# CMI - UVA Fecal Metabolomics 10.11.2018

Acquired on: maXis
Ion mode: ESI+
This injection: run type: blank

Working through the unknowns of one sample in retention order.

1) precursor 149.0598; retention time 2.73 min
77.038 3 C6H5+ (C3H4O2 lost)
89.061 3
90.901 3
97.991 3
103.006 3
105.033 56 C7H5O+ (C2H4O lost)
106.038 6
110.019 3
112.990 8
131.083 3
134.058 3
144.041 3
146.057 4
149.059 100 C9H9O2+ precursor
Annotation: Ion C9H9O2+, likely [M+H]+ of C9H8O2; structure open.
Candidates for C9H8O2 [M+H]+, with the chance of each: Vinyl benzoate, C=COC(=O)c1ccccc1: 0.11; 2,4-benzodioxepine, C1=c2ccccc2=COCO1: 0.04; not listed: 0.85

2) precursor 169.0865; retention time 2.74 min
77.003 9
81.070 28 C6H9+ (C3H4O3 lost)
105.068 9
109.064 100 C7H9O+ (C2H4O2 lost)
111.045 24 C6H7O2+ (C3H6O lost)
112.048 21
122.100 10
123.077 43
125.058 11
125.097 21 C8H13O+ (CO2 lost)
128.987 24
149.008 13
153.092 20
169.086 49 C9H13O3+ precursor
Annotation: Ion C9H13O3+, likely [M+H]+ of C9H12O3; structure open.

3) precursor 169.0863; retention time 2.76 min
81.069 22 C6H9+ (C3H4O3 lost)
85.063 12
99.082 12
109.065 100 C7H9O+ (C2H4O2 lost)
110.978 9
111.044 24 C6H7O2+ (C3H6O lost)
111.081 19 C7H11O+ (C2H2O2 lost)
119.062 8
123.082 10 C8H11O+ (CH2O2 lost)
125.060 12 C7H9O2+ (C2H4O lost)
127.073 24
141.092 8 C8H13O2+ (CO lost)
153.094 10
169.085 63 C9H13O3+ precursor
Annotation: Ion C9H13O3+, likely [M+H]+ of C9H12O3; structure open.
Candidates for C9H12O3 [M+H]+, with the chance of each: (3-methyl-2-oxocyclohex-3-en-1-yl) acetate, CC(=O)OC1CCC=C(C)C1=O: 0.07; 2-(5-oxocyclopenten-1-yl)ethyl acetate, CC(=O)OCCC1=CCCC1=O: 0.05; [(1S,3S,6R)-2-oxo-3-bicyclo[4.1.0]heptanyl] acetate, CC(=O)OC1CCC2CC2C1=O: 0.04; not listed: 0.84

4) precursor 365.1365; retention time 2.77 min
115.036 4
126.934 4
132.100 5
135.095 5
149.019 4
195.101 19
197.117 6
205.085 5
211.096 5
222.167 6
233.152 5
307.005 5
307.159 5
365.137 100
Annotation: Ion formula probably C20H22NaO5+.

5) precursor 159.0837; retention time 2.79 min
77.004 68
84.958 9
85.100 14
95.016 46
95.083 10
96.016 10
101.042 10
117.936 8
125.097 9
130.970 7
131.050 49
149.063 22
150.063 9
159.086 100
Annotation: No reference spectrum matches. Formula: undetermined. Losses from the precursor: H2S to 125.097. Fragments with one fitting formula: 125.097 C8H13O+.

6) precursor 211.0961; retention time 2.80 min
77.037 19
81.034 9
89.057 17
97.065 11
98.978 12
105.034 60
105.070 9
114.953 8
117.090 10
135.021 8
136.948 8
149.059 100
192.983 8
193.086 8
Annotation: Ion C11H15O4+, likely [M+H]+ of C11H14O4; structure open.

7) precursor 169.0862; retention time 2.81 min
79.053 5 C6H7+ (C3H6O3 lost)
81.067 10
85.065 7 C5H9O+ (C4H4O2 lost)
99.044 7 C5H7O2+ (C4H6O lost)
109.064 48 C7H9O+ (C2H4O2 lost)
111.043 10 C6H7O2+ (C3H6O lost)
111.081 13 C7H11O+ (C2H2O2 lost)
123.078 19
125.097 9 C8H13O+ (CO2 lost)
127.073 8
148.067 9
151.078 11
153.089 22
169.086 100 C9H13O3+ precursor
Annotation: Ion C9H13O3+, likely [M+H]+ of C9H12O3; structure open.

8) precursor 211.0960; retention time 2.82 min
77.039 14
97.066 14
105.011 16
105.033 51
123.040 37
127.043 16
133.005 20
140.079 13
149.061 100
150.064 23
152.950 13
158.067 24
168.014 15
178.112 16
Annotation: Composition C11H15O4+; not identified further. This scan alone may not settle the call.

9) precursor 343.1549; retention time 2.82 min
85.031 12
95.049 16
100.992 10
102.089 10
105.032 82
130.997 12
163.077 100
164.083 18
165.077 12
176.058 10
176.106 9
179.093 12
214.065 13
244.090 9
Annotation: Ion formula probably C20H23O5+. Some main peaks are unassigned, so the spectrum may be mixed.

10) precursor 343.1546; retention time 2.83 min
81.037 6
99.083 6
105.033 100 C7H5O+
146.059 9
163.076 64 C10H11O2+
184.954 6
187.114 7
195.073 7
200.038 6
200.095 6
205.084 6
213.070 7 C17H9+
325.067 6
341.157 11
Annotation: Ion C20H23O5+, likely [M+H]+ of C20H22O5; structure open.
Candidates for C20H22O5 [M+H]+, with the chance of each: Di(propylene glycol) dibenzoate, CC(COCC(C)OC(=O)c1ccccc1)OC(=O)c1ccccc1: 0.15; not listed: 0.85

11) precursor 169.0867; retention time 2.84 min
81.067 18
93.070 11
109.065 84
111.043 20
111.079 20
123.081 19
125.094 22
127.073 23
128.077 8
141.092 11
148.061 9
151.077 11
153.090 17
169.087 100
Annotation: Composition C9H13O3+; not identified further.

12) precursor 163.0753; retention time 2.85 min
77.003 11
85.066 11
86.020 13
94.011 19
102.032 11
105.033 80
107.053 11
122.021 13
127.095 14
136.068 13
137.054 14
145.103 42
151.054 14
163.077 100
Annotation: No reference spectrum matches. Formula: undetermined. Fragments with one fitting formula: 85.066 C5H9O+.

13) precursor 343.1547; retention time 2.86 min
105.032 41
106.034 5
111.082 6
163.075 100 C10H11O2+
164.077 16
165.071 5 C13H9+
173.065 4
185.019 4
216.043 4
255.176 4
273.900 4
285.037 7
287.128 5 C17H19O4+ (C3H4O lost)
341.196 4
Annotation: [M+H]+ of C20H22O5; best candidate, uncertain: Di(propylene glycol) dibenzoate, CC(COCC(C)OC(=O)c1ccccc1)OC(=O)c1ccccc1.
Candidates for C20H22O5 [M+H]+, with the chance of each: Di(propylene glycol) dibenzoate, CC(COCC(C)OC(=O)c1ccccc1)OC(=O)c1ccccc1: 0.54; 3-(3-benzoyloxypropoxy)propyl benzoate, O=C(OCCCOCCCOC(=O)c1ccccc1)c1ccccc1: 0.09; 2-(2-benzoyloxypropoxy)propyl benzoate, CC(COC(=O)c1ccccc1)OCC(C)OC(=O)c1ccccc1: 0.08; not listed: 0.29

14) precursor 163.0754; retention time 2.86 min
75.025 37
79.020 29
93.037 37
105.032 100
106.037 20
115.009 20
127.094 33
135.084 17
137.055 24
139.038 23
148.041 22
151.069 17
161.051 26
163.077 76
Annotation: Ion formula probably C10H11O2+. May be an in-source fragment.

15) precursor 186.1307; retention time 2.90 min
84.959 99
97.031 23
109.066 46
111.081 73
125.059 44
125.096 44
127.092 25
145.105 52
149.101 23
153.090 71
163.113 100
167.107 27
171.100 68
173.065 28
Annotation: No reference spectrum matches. Formula: undetermined.

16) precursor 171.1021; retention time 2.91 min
81.031 6
83.084 15 C6H11+ (C3H4O3 lost)
85.064 6 C5H9O+ (C4H6O2 lost)
93.070 23 C7H9+ (C2H6O3 lost)
107.082 7
109.102 17 C8H13+ (CH2O3 lost)
111.080 55 C7H11O+ (C2H4O2 lost)
112.047 6
124.084 8
125.096 100 C8H13O+ (CH2O2 lost)
153.054 11
153.092 31 C9H13O2+ (H2O lost)
157.069 7
163.055 10
Annotation: Ion C9H15O3+, likely [M+H]+ of C9H14O3; structure open.

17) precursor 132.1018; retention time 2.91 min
84.961 7
86.096 100 C5H12N+ (CH2O2 lost)
87.097 7
88.004 4
97.992 10
114.091 7 C6H12NO+ (H2O lost)
115.052 6
118.046 3
132.103 44 C6H14NO2+ precursor
Annotation: Tentatively Leucine, CC(C)CC(N)C(=O)O or a related isomer (C6H13NO2, [M+H]+).
Candidates for C6H13NO2 [M+H]+, with the chance of each: Leucine, CC(C)CC(N)C(=O)O: 0.59; Isoleucine, CCC(C)C(N)C(=O)O: 0.07; not listed: 0.34

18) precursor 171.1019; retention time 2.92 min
81.069 12 C6H9+ (C3H6O3 lost)
83.086 14 C6H11+ (C3H4O3 lost)
93.070 9 C7H9+ (C2H6O3 lost)
105.070 6 C8H9+ (CH6O3 lost)
107.085 7 C8H11+ (CH2O2 + H2O lost)
110.066 6
111.080 33 C7H11O+ (C2H4O2 lost)
125.096 100 C8H13O+ (CH2O2 lost)
129.083 6
139.059 6
148.065 7
153.090 30 C9H13O2+ (H2O lost)
157.068 6
171.102 8 C9H15O3+ precursor
Annotation: Ion C9H15O3+, likely [M+H]+ of C9H14O3; structure open.

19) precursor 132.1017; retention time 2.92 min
79.005 7
86.096 100 C5H12N+ (CH2O2 lost)
87.010 11
87.098 23
91.012 15
97.991 8
113.966 14
114.922 7
114.960 9
115.054 12
130.024 10
132.103 27 C6H14NO2+ precursor
Annotation: Tentatively Leucine, CC(C)CC(N)C(=O)O or a related isomer (C6H13NO2, [M+H]+). This scan alone may not settle the call.
Candidates for C6H13NO2 [M+H]+, with the chance of each: Leucine, CC(C)CC(N)C(=O)O: 0.56; Isoleucine, CCC(C)C(N)C(=O)O: 0.06; not listed: 0.38

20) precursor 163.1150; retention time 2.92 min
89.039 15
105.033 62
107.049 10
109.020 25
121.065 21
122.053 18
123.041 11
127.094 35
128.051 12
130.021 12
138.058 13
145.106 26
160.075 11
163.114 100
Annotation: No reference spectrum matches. Formula: undetermined. Losses from the precursor: 2 H2O to 127.094.

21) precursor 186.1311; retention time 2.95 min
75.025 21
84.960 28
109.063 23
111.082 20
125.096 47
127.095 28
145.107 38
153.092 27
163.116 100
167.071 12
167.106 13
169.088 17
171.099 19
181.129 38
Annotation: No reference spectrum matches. Formula: undetermined.

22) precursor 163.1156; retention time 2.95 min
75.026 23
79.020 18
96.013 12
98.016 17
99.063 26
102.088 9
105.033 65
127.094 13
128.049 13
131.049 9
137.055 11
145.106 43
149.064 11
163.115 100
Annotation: Ion formula probably C8H19OS+. This scan alone may not settle the call.

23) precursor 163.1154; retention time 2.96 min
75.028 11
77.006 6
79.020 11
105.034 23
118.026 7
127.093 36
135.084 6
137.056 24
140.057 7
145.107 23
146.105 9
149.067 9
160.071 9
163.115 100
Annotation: Ion formula probably C8H19OS+. This scan alone may not settle the call.

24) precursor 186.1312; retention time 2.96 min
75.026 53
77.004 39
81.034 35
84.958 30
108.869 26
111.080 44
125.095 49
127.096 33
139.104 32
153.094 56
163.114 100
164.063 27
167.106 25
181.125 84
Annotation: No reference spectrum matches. Formula: undetermined.

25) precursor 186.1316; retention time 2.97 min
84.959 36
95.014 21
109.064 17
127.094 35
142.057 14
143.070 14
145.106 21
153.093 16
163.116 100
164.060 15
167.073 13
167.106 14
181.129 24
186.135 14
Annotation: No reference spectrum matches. Formula: undetermined.

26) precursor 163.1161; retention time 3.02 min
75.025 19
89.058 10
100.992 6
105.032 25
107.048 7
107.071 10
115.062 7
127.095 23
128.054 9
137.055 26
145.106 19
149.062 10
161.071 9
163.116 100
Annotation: Ion formula probably C8H19OS+. This scan alone may not settle the call.

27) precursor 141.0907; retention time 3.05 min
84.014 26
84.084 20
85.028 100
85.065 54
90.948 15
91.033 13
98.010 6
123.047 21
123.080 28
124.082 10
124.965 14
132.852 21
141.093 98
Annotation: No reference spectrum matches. Tentative formulas, best first: C8H13O2+ 0.84. If C8H13O2+: main product ions: 123.080 C8H11O+, 85.065 C5H9O+, 85.028 C4H5O2+. Losses from the precursor: H2O to 123.080, C4H8 to 85.028.

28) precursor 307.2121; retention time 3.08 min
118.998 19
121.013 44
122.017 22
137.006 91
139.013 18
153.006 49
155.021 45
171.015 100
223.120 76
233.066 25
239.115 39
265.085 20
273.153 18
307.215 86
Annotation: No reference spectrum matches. Formula: undetermined.

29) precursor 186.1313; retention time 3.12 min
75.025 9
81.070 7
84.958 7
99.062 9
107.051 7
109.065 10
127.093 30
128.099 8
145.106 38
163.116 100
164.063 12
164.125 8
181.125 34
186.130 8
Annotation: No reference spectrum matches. Formula: undetermined. Fragments with one fitting formula: 81.070 C6H9+.
